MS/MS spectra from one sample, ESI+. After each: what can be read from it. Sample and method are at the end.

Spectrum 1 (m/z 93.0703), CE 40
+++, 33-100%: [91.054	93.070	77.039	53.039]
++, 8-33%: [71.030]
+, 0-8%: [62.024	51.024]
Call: Tentative composition C7H9+. Elutes at 6.9 min.

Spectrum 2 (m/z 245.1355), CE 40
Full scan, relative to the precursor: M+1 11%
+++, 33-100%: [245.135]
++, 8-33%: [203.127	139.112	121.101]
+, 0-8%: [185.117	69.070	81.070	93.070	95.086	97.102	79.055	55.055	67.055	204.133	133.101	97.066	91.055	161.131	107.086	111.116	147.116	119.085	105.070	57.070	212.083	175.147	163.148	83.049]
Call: Low-mass fragments fit 133.101 C10H13+, 121.101 C9H13+, 119.085 C9H11+, 107.086 C8H11+, 105.070 C8H9+, 95.086 C7H11+, 93.070 C7H9+, 91.055 C7H7+, 81.070 C6H9+, 79.055 C6H7+, 69.070 C5H9+, 67.055 C5H7+, 57.070 C4H9+, 55.055 C4H7+. Ranked ion formulas (unconfirmed): C10H22NaO5+ (90% of fragment height). Elutes at 7.0 min.

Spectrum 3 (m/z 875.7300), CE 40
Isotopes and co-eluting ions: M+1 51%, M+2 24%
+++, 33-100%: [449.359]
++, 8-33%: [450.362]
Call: The ion is C52H100NaO8+. Class: Fatty Acyls. Elutes at 6.9 min.
Peak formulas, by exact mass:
  449.359 C26H50NaO4+

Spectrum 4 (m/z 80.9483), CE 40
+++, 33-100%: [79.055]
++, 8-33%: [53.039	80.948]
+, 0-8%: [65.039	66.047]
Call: No annotation. Elutes at 6.9 min.

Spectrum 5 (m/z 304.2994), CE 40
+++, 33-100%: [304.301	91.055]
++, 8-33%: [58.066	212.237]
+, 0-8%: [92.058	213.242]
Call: [M]+ of C21H38N; a weak lead is Benzododecinium, CCCCCCCCCCCC[N+](C)(C)Cc1ccccc1 or something close to it. Class: Benzene and substituted derivatives. The spectrum may be mixed. Elutes at 6.9 min.
Peak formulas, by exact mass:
  58.066 C3H8N+
  91.055 C7H7+
  212.237 C14H30N+
  304.301 precursor
Ranked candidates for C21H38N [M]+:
  Benzododecinium, CCCCCCCCCCCC[N+](C)(C)Cc1ccccc1 52%
  none of these 48%

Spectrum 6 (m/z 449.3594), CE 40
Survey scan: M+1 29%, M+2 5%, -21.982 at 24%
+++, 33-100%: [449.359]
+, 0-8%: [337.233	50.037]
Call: The ion is C26H50NaO4+. This ion alone may not settle the call. Elutes at 6.9 min.

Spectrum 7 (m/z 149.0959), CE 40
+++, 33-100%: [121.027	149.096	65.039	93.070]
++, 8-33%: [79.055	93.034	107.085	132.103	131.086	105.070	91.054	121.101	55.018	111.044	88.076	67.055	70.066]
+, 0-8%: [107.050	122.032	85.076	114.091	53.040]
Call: The ion is C10H13O+. The spectrum may be mixed. Elutes at 6.9 min.
Peak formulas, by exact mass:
  55.018 C3H3O+
  65.039 C5H5+
  67.055 C5H7+
  79.055 C6H7+
  91.054 C7H7+
  93.034 C6H5O+
  93.070 C7H9+
  105.070 C8H9+
  107.050 C7H7O+
  107.085 C8H11+
  121.101 C9H13+
  131.086 C10H11+
  149.096 precursor

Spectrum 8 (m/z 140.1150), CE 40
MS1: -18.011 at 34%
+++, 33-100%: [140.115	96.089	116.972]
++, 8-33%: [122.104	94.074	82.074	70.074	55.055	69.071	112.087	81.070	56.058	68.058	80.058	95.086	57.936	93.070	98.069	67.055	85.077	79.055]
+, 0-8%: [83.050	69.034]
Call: The ion is C9H15O+. The selected precursor is its M+1 isotope peak. Elutes at 6.9 min.

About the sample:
Organism or sample type: Homo sapiens
Mass spectrometer: Thermo Orbitrap Exploris 120
Method: positive ion mode, C18
Material: whole blood
This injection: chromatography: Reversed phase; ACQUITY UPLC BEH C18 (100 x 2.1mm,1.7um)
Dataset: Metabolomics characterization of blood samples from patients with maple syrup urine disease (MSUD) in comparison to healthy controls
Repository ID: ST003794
